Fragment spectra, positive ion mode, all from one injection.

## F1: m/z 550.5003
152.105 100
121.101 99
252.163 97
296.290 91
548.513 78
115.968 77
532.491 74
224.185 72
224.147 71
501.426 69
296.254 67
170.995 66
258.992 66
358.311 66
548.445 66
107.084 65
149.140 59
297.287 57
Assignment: Mass differences fit H2O to 532.491. Fragments with one fitting formula: 149.140 C5H17N4O+, 121.101 C9H13+. No confident formula. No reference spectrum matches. RT 631 s.

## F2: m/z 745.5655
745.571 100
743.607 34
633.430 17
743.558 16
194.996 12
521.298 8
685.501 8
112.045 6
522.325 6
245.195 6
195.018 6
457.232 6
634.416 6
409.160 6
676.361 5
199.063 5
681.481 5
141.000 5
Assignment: No confident formula. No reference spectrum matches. RT 662 s.

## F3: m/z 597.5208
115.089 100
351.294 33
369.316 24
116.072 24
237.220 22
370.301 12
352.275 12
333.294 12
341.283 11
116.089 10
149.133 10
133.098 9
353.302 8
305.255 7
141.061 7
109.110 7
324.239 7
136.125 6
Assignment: Best ion formula, uncertain: C35H69N2O5+. Some main peaks are unassigned, so the spectrum may be mixed. RT 655 s.

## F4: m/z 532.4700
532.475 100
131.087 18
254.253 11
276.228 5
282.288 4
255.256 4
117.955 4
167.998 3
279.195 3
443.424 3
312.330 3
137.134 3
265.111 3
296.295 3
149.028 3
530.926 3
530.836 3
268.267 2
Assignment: Ion formula C32H63NNaO3+; adduct and structure open. This ion alone may not settle the call. RT 614 s.

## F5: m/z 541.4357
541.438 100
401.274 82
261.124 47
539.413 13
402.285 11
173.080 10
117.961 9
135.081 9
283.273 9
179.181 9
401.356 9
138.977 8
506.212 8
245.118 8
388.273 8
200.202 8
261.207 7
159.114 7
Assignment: Best ion formula, uncertain: C30H63NaO4P+. This ion alone may not settle the call. RT 608 s.

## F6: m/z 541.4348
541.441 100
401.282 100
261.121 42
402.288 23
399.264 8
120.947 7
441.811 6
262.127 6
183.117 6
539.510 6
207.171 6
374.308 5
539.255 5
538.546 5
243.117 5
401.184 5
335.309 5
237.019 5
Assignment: Best ion formula, uncertain: C30H63NaO4P+. This ion alone may not settle the call. RT 608 s.
Peak formulas, by exact mass: 207.171 C12H24NaO+; 261.121 C10H23NaO4P+; 399.264 C20H41NaO4P+; 401.282 C20H43NaO4P+; 541.441 C30H63NaO4P+ (precursor)

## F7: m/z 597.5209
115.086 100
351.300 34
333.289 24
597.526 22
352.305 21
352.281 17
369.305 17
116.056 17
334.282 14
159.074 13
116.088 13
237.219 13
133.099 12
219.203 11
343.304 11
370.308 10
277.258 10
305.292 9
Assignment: [M+H]+ of C35H68N2O5; a weak lead is NAOrn 14:0/16:0, CCCCCCCCCCCCCC(=O)OC(CCCCCCCC)CCCCCCC(=O)NC(CCCN)C(=O)O or something close to it. Class: Carboxylic acids and derivatives. RT 620 s.
Peak formulas, by exact mass: 115.086 C5H11N2O+; 351.300 C21H39N2O2+; 597.526 C35H69N2O5+ (precursor)

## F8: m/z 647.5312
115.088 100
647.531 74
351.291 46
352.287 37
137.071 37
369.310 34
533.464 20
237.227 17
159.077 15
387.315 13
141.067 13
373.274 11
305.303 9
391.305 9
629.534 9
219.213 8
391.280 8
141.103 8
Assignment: Fragments with one fitting formula: 141.103 C7H13N2O+, 115.088 C5H11N2O+. No confident formula. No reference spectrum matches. RT 663 s.

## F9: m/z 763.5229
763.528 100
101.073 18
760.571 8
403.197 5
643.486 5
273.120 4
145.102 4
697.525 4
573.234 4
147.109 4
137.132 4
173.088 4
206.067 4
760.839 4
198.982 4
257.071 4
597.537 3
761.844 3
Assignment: Fragments with one fitting formula: 145.102 C11H13+, 137.132 C10H17+. No confident formula. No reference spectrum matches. RT 625 s.

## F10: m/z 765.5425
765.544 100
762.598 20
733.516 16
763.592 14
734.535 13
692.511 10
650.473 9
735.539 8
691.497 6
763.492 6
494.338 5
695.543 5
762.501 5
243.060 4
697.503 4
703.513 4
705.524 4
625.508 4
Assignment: Mass differences fit CH4O to 733.516, C2H4O2 to 705.524. No confident formula. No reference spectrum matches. RT 642 s.

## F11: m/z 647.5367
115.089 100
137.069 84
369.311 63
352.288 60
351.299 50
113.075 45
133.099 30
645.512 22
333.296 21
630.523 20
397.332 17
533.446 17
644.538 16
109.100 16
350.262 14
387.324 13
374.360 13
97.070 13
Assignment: Best ion formula, uncertain: C39H71N2O5+. RT 629 s.
Peak formulas, by exact mass: 109.100 C8H13+; 350.262 C25H34O+•; 351.299 C21H39N2O2+; 352.288 C24H36N2+•; 369.311 C21H41N2O3+; 374.360 C22H48NO3+; 397.332 C24H45O4+; 533.446 C36H57N2O+
Structure candidates for C39H70N2O5 [M+H]+, most likely first: CCC=CCC=CCC=CCCCCCCCC(=O)OC(CCCCCCCC)CCCCCCC(=O)NC(CCCN)C(=O)O 0.37; none of these 0.63

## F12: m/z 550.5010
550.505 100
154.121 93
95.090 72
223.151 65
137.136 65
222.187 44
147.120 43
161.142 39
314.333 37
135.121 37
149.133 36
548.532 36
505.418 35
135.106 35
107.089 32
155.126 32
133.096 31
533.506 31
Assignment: Fragments with one fitting formula: 149.133 C11H17+, 133.096 C5H13N2O2+. No confident formula. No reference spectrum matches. RT 626 s.

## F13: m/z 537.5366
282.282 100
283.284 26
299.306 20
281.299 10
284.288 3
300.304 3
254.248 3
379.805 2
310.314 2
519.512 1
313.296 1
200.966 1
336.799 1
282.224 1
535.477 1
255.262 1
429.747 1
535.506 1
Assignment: Ion C34H69N2O2+, likely [M+H]+ of C34H68N2O2; structure open. This scan alone may not settle the call. RT 627 s.
Peak formulas, by exact mass: 282.282 C18H36NO+; 299.306 C18H39N2O+
Structure candidates for C34H68N2O2 [M+H]+, most likely first: N-[2-(hexadecanoylamino)ethyl]hexadecanamide, CCCCCCCCCCCCCCCC(=O)NCCNC(=O)CCCCCCCCCCCCCCC 0.45; none of these 0.55

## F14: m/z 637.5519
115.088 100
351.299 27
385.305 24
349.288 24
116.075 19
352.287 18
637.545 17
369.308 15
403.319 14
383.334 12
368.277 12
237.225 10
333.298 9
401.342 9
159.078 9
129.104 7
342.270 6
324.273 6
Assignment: Best ion formula, uncertain: C38H73N2O5+. This scan alone may not settle the call. RT 644 s.

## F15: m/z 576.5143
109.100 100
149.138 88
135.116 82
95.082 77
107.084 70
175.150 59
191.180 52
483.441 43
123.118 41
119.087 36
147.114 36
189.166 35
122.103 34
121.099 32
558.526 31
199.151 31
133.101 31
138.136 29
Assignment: Best ion formula, uncertain: C40H66NO+. Some main peaks are unassigned, so the spectrum may be mixed. RT 643 s.

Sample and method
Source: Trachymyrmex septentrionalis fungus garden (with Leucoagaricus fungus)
MS platform: maXis
Setting: North Carolina (colony collection site)
Method: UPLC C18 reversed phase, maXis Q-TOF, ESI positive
Latitude and longitude as deposited: 34.58 N, 78.45 W
Extract: dichloromethane-methanol 2:1
Material: fungus garden
Health: healthy
Study: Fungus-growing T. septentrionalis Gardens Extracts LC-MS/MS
